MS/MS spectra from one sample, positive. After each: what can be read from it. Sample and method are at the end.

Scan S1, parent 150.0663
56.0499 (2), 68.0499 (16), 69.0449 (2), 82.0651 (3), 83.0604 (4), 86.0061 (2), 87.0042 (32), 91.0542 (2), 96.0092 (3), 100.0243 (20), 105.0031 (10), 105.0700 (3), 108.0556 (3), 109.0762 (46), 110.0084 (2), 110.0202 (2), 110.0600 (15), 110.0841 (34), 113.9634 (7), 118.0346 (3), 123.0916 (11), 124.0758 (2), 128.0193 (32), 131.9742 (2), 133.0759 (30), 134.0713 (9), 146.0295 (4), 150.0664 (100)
Tentative composition C7H8N3O+. Possibly formed in the source. Elutes at 342 s.

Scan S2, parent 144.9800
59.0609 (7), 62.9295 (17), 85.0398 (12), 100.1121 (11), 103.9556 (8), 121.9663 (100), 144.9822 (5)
Reads as inorganic or metal-containing ion. A better scan would help confirm this. Estimated probability 0.78. Elutes at 345 s.

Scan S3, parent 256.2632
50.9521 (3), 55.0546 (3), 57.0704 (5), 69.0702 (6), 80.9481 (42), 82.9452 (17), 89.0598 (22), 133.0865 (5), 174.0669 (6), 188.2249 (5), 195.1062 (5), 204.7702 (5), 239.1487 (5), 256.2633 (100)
Composition C16H34NO+; not identified further. A better scan would help confirm this. Elutes at 345 s.

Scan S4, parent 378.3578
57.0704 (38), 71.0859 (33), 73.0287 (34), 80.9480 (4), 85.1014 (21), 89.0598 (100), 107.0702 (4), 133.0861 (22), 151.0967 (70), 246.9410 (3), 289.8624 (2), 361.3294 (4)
[M+NH4]+ of C21H44O4; probably 2-[2-(2-pentadecoxyethoxy)ethoxy]ethanol, CCCCCCCCCCCCCCCOCCOCCOCCO or a near isomer. Estimated probability 0.70. Elutes at 342 s.
Structure candidates for C21H44O4 [M+NH4]+, most likely first: 0.70 2-[2-(2-pentadecoxyethoxy)ethoxy]ethanol, CCCCCCCCCCCCCCCOCCOCCOCCO; 0.30 something else
Peak assignments: 57.0704 C4H9+; 71.0859 C5H11+; 73.0287 C3H5O2+; 85.1014 C6H13+; 151.0967 C6H15O4+

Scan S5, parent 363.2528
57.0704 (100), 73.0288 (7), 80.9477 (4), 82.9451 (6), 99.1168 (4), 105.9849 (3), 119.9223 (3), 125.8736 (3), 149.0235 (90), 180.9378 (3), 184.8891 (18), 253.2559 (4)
[M+H]+ of C22H34O4; a weak lead is Diheptyl phthalate, CCCCCCCOC(=O)c1ccccc1C(=O)OCCCCCCC or something close to it. Likely class: Benzene and substituted derivatives. Estimated probability 0.64. Elutes at 346 s.
Structure candidates for C22H34O4 [M+H]+, most likely first: 0.30 Diisoheptyl phthalate, CC(C)CCCCOC(=O)c1ccccc1C(=O)OCCCCC(C)C; 0.13 Diheptyl phthalate, CCCCCCCOC(=O)c1ccccc1C(=O)OCCCCCCC; 0.08 bis(4,4-dimethylpentyl) benzene-1,2-dicarboxylate, CC(C)(C)CCCOC(=O)c1ccccc1C(=O)OCCCC(C)(C)C; 0.05 bis(2-ethylpentyl) benzene-1,2-dicarboxylate, CCCC(CC)COC(=O)c1ccccc1C(=O)OCC(CC)CCC; 0.05 bis(4-methylhexyl) benzene-1,2-dicarboxylate, CCC(C)CCCOC(=O)c1ccccc1C(=O)OCCCC(C)CC; 0.39 something else
Peak assignments: 57.0704 C4H9+; 73.0288 C3H5O2+; 99.1168 C7H15+; 149.0235 C8H5O3+

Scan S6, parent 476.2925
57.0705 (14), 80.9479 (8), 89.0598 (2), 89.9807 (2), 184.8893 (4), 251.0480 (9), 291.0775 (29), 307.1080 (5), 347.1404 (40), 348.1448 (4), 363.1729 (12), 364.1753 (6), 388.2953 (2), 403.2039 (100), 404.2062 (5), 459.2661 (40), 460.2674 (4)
Losses from the precursor: NH3 to 459.2661. Tentative formulas, best first: C27H43NO4P+, score 0.78; C29H38N3O3+, score 0.19. If C27H43NO4P+: fragment formulas: 459.2661 C27H40O4P+, 403.2039 C23H32O4P+, 363.1729 C20H28O4P+, 347.1404 C19H24O4P+, 307.1080 C16H20O4P+, 291.0775 C15H16O4P+, 57.0705 C4H9+. Elutes at 344 s.

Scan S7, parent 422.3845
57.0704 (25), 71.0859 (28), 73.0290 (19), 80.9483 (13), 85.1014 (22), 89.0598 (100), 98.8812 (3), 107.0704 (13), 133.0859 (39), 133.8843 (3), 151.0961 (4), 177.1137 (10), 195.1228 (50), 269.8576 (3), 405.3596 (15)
[M+NH4]+ of C23H48O5; probably 2-[2-[2-(2-pentadecoxyethoxy)ethoxy]ethoxy]ethanol, CCCCCCCCCCCCCCCOCCOCCOCCOCCO or a near isomer. Estimated probability 0.70. Elutes at 342 s.
Structure candidates for C23H48O5 [M+NH4]+, most likely first: 0.70 2-[2-[2-(2-pentadecoxyethoxy)ethoxy]ethoxy]ethanol, CCCCCCCCCCCCCCCOCCOCCOCCOCCO; 0.30 something else
Peak assignments: 57.0704 C4H9+; 71.0859 C5H11+; 73.0290 C3H5O2+; 85.1014 C6H13+; 107.0704 C4H11O3+; 195.1228 C8H19O5+; 405.3596 C23H49O5+ (loss of NH3)

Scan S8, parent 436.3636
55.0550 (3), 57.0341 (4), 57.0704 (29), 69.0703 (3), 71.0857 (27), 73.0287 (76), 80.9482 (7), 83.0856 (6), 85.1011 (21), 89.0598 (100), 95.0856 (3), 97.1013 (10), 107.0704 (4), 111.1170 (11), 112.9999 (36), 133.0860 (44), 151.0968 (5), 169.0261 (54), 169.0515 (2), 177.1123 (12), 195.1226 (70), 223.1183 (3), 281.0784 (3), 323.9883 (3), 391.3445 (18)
Ion C23H50NO6+, likely [M+NH4]+ of C23H46O6; structure open. Estimated probability 0.77. Elutes at 346 s.
Peak assignments: 57.0704 C4H9+; 71.0857 C5H11+; 73.0287 C3H5O2+; 83.0856 C6H11+; 85.1011 C6H13+; 97.1013 C7H13+; 107.0704 C4H11O3+; 111.1170 C8H15+; 151.0968 C6H15O4+; 195.1226 C8H19O5+

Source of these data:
Source given for the study: environmental samples
Instrument: Q Exactive
Preparation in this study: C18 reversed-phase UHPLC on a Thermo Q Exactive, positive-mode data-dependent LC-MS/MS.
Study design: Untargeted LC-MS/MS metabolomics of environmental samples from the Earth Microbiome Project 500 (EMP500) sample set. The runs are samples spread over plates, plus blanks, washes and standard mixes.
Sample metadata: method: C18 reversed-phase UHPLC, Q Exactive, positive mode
Data set: EMP 500 Metabolomics
